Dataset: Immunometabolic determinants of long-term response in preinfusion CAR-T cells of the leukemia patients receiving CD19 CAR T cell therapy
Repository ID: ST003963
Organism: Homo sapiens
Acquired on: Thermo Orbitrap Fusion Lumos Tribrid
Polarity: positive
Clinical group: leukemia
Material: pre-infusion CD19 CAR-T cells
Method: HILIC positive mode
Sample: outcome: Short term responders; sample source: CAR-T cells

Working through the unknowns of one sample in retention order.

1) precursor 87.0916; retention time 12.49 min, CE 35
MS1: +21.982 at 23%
59.0603	4	C2H7N2+ (loss of C2H4)
60.0443	4
70.0651	8	C4H8N+ (loss of NH3)
85.0760	3
87.0916	100	precursor
Interpretation: Tentatively Piperazine, C1CNCCN1 or a related isomer (C4H10N2, [M+H]+).
Chance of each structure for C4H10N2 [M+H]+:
- Piperazine, C1CNCCN1 0.47
- something else 0.53

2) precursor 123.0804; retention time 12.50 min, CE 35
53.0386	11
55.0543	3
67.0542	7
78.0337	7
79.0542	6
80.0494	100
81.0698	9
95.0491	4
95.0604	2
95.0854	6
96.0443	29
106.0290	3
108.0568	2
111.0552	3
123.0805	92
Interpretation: Tentative composition C8H11O+. The call may need more than this one scan. The spectrum may be mixed.

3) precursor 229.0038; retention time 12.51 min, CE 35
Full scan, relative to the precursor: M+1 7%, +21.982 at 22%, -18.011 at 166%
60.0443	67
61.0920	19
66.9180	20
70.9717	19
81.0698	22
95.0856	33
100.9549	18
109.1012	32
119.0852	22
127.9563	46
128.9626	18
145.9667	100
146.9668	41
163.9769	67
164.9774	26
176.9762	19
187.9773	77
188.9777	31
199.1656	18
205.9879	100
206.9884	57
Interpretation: Likely inorganic or metal-containing ion. This scan alone may not settle the call.

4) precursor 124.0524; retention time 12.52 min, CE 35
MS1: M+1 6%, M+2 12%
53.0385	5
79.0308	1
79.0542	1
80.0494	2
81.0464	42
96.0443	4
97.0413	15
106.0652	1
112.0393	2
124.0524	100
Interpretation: Losses from the precursor: HCN to 97.0413, HNCO to 81.0464. Fragments with one fitting formula: 96.0443 C5H6NO+, 80.0494 C5H6N+, 53.0385 C4H5+. Formula candidates: C3H11NO2P+ 0.09.

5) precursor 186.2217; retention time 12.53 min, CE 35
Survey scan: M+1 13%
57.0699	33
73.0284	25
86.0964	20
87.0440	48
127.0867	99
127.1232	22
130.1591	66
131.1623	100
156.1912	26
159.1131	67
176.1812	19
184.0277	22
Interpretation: The ion is C12H28N+. Some main peaks are unassigned, so the spectrum may be mixed.

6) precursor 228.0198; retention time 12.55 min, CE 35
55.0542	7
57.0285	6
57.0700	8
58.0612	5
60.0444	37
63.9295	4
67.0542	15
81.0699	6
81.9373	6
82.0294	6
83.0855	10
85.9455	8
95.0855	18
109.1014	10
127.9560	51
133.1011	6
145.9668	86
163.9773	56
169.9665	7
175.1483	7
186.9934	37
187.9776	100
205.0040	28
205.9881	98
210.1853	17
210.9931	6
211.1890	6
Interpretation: Unassigned. The spectrum may be mixed.

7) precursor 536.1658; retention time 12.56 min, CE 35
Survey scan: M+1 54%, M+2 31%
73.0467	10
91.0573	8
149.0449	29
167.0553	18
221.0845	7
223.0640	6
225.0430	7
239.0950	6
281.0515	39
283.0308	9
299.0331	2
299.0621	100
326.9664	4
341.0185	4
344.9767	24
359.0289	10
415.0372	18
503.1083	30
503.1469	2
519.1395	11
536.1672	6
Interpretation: Losses from the precursor: NH3 to 519.1395. Fragments with one fitting formula: 149.0449 C5H9O5+.

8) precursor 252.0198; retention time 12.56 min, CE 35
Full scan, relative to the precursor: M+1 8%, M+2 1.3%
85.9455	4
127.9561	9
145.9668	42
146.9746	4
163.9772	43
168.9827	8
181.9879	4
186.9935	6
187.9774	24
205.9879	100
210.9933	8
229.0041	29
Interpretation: Likely inorganic or metal-containing ion.

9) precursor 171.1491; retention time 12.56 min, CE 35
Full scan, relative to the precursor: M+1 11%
55.0542	42	C4H7+
59.0575	6
72.0444	82	C3H6NO+ (loss of C6H13N)
78.0443	6
83.0856	21	C6H11+ (loss of C3H8N2O)
87.0441	12
89.0710	55	C3H9N2O+ (loss of C6H10)
111.0554	12
127.0386	5
153.0660	13
171.1494	100	precursor
Interpretation: Likely formula C9H18N2O ([M+H]+, ion C9H19N2O+).
Chance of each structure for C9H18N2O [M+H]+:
- 3-Cyclohexyl-1,1-dimethylurea, CN(C)C(=O)NC1CCCCC1 0.14
- something else 0.86

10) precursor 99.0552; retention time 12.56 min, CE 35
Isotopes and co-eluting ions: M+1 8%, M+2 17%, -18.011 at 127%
55.0543	5
56.0495	4	C3H6N+ (loss of HNCO)
58.0287	8	C2H4NO+ (loss of C2H3N)
70.0650	4
71.0604	20	C3H7N2+ (loss of CO)
81.0701	4
82.0289	6	C4H4NO+ (loss of NH3)
91.9113	5
99.0554	100	precursor
Interpretation: The ion is C4H7N2O+. This scan alone may not settle the call.

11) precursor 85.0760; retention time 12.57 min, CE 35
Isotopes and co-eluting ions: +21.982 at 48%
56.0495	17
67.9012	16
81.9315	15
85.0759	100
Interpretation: The ion is C4H9N2+. Possibly formed in the source.

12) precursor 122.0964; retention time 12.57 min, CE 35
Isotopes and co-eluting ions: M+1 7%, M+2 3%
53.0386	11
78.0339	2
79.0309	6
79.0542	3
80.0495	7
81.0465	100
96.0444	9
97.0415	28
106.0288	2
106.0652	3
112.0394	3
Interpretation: The ion is C8H12N+. This scan alone may not settle the call. Some main peaks are unassigned, so the spectrum may be mixed.

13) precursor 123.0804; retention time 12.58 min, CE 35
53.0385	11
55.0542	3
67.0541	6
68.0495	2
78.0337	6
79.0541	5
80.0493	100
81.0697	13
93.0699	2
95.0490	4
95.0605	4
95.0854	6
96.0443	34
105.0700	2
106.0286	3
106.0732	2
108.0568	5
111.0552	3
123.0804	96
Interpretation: Tentative composition C8H11O+. The call may need more than this one scan. The spectrum may be mixed.

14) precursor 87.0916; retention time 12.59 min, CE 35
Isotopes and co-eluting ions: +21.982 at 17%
50.9055	4
59.0605	4	C2H7N2+ (loss of C2H4)
70.0650	9	C4H8N+ (loss of NH3)
85.0763	3
87.0917	100	precursor
Interpretation: Likely formula C4H10N2 ([M+H]+, ion C4H11N2+).
Chance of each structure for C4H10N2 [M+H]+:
- 2-methylcyclopropane-1,1-diamine, CC1CC1(N)N 0.26
- but-2-ene-1,1-diamine, CC=CC(N)N 0.05
- [(Z)-but-2-en-2-yl]hydrazine, CC=C(C)NN 0.03
- something else 0.66

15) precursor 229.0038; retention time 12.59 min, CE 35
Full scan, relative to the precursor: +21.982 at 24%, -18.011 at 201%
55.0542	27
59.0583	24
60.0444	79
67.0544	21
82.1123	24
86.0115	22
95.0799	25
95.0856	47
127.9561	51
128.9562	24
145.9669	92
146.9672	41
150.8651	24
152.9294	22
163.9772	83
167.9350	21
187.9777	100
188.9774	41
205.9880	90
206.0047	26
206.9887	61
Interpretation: Likely inorganic or metal-containing ion. This scan alone may not settle the call.

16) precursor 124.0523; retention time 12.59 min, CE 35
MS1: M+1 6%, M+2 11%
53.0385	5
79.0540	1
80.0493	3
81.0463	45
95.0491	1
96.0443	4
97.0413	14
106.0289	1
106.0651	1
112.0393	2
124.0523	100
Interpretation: Losses from the precursor: HCN to 97.0413, HNCO to 81.0463. Fragments with one fitting formula: 96.0443 C5H6NO+, 80.0493 C5H6N+, 53.0385 C4H5+. Formula candidates: C3H11NO2P+ 0.13.

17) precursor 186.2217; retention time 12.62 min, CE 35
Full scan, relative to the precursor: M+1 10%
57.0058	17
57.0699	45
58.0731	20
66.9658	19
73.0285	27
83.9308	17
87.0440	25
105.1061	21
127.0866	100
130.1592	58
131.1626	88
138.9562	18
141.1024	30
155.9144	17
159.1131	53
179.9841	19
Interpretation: The ion is C12H28N+. Some main peaks are unassigned, so the spectrum may be mixed.

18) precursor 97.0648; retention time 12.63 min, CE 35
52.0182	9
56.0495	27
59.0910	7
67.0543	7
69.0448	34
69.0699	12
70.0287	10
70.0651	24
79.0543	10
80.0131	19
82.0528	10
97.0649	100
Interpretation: Losses from the precursor: H2O to 79.0543, CO to 69.0699. Fragments with one fitting formula: 79.0543 C6H7+, 69.0699 C5H9+, 69.0448 C3H5N2+, 67.0543 C5H7+, 56.0495 C3H6N+, 52.0182 C3H2N+. The spectrum may be mixed.

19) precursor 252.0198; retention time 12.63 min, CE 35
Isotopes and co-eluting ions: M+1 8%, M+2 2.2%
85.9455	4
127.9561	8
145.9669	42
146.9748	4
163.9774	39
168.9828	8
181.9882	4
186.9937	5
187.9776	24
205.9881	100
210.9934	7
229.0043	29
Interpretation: Likely inorganic or metal-containing ion.
